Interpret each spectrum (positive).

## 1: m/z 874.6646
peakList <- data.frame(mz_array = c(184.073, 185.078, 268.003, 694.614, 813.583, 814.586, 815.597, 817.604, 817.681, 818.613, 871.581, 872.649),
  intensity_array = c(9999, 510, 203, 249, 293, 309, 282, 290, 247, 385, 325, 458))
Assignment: Ion formula probably C52H93NO7P+. This scan alone may not settle the call. Estimated probability 0.73. Retention time: 615 s.

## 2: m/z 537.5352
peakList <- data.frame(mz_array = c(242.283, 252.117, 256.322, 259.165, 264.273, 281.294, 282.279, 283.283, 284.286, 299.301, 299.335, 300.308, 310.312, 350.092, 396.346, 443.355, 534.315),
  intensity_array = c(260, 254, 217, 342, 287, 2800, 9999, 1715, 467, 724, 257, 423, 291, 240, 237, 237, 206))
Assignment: Tentatively N-[2-(hexadecanoylamino)ethyl]hexadecanamide, CCCCCCCCCCCCCCCC(=O)NCCNC(=O)CCCCCCCCCCCCCCC or a related isomer (C34H68N2O2, [M+H]+). Class: Fatty Acyls. This scan alone may not settle the call. Estimated probability 0.51. Retention time: 605 s.
Annotated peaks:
282.279 C18H36NO+
281.294 C18H37N2+
Candidates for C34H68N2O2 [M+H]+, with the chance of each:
N-[2-(hexadecanoylamino)ethyl]hexadecanamide, CCCCCCCCCCCCCCCC(=O)NCCNC(=O)CCCCCCCCCCCCCCC, p=0.51
other, p=0.49

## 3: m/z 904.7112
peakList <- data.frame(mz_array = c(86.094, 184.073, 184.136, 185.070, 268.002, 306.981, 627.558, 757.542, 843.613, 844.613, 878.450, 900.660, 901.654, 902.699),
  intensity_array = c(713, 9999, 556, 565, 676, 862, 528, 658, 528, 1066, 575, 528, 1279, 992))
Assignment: Likely the lipid PC O-46:6 (C54H98NO7P, [M+H]+). This scan alone may not settle the call. Estimated probability 0.76. Retention time: 613 s.

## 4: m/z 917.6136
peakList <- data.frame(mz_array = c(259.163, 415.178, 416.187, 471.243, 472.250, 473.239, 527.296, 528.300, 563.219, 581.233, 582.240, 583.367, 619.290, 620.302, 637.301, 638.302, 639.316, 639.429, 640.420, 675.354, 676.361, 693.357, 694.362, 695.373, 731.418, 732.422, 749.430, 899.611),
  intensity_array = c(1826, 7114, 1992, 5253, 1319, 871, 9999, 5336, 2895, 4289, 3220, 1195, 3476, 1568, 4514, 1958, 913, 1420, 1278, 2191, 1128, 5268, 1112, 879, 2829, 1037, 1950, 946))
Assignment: Ion formula probably C56H85O10+. This scan alone may not settle the call. Retention time: 606 s.

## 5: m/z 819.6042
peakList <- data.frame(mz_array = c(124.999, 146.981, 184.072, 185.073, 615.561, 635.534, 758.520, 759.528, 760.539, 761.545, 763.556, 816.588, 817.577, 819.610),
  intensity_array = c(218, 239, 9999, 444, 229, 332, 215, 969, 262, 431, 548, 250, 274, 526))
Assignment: Tentatively the lipid PC O-40:7 (C48H84NO7P, [M+H]+). The selected precursor is its M+1 isotope peak. Estimated probability 0.67. Retention time: 619 s.

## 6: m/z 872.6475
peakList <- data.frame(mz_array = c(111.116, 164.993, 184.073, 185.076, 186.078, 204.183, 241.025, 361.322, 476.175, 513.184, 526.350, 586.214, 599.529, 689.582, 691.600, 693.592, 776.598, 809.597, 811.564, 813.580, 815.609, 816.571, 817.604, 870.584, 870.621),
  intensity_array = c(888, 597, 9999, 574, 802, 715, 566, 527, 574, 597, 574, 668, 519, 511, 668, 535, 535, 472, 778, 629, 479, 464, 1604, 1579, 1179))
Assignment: Ion formula probably C52H91NO7P+. This scan alone may not settle the call. Estimated probability 0.72. Retention time: 613 s.
Annotated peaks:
817.604 C49H86O7P+ loss of C3H5N
813.580 C49H82O7P+ loss of C3H9N
241.025 C10H10O5P+
111.116 C8H15+

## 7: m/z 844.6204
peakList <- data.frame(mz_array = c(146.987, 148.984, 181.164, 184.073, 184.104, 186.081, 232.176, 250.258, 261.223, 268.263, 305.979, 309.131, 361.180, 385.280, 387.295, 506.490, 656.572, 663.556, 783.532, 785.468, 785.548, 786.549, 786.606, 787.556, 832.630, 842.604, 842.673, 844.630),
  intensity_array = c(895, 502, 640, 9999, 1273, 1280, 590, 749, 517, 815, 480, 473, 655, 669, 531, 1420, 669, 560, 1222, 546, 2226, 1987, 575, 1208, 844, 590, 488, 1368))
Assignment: Ion formula probably C48H88NNaO7P+. Class: Glycerophospholipids. This scan alone may not settle the call. Estimated probability 0.84. Retention time: 615 s.
Annotated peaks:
787.556 C45H81NaO7P+ loss of C3H7N
786.606 C46H86NNaO5P+ loss of C2H2O2
786.549 C45H80NaO7P+•
268.263 C17H34NO+

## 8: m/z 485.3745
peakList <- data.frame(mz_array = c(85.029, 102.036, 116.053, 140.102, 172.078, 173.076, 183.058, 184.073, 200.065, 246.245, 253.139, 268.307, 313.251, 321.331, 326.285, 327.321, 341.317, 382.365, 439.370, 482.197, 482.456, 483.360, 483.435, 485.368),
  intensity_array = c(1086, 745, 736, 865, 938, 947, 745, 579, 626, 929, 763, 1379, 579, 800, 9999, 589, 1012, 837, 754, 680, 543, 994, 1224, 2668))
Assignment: Ion C27H53N2O3S+, likely [M+H]+ of C27H52N2O3S; structure open. Class: Carboxylic acids and derivatives. This scan alone may not settle the call. Estimated probability 0.86. Retention time: 604 s.
Annotated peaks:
439.370 C26H51N2OS+ loss of CH2O2
382.365 C24H48NO2+ loss of C3H5NOS
341.317 C25H41+ loss of C2H12N2O3S
326.285 C20H40NS+ loss of C7H13NO3
183.058 C8H11N2OS+
172.078 C8H14NOS+
116.053 C5H10NS+
102.036 C4H8NS+

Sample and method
Sample origin: Homo sapiens
MS platform: maXis
Sample: material: sputum; extract: ethyl acetate and methanol; clinical group: cystic fibrosis; method: Bruker maXis Impact II, C18 reversed-phase LC-MS/MS
Dataset: Longitudinal CF Sputum Samples
MassIVE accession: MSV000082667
